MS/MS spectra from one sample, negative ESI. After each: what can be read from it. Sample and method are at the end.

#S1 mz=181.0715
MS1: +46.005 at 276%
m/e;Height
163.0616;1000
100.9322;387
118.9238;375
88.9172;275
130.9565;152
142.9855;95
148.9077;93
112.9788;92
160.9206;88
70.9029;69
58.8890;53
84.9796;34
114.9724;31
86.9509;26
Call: Ion C6H13O6-, likely [M-H]- of C6H14O6; structure open. Much of the strong signal is not assigned to this ion. Observed at 18.6 min. Energy setting: 35.

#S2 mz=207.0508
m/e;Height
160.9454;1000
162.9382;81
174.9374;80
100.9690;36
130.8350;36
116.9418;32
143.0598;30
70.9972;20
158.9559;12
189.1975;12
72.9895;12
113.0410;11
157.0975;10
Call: The ion is C7H11O7-. A better scan would help confirm this. Much of the strong signal is not assigned to this ion. Observed at 18.6 min. Energy setting: 35.

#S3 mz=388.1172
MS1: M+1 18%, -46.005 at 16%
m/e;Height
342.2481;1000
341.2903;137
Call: Best ion formula, uncertain: C13H23O13-. The selected precursor is its M+1 isotope peak. Observed at 18.8 min. Energy setting: 35.

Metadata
Listed for the study as a whole: Petroselinum crispum, blank sample
MS platform: LTQ-FT (Thermo Fisher Scientific)
Sample metadata: organism: Petroselinum crispum; tissue: root; cultivar: Paramount; treatment: cultivation shelf grown, 34S labeled
Data set: LC-MS analysis of parsley
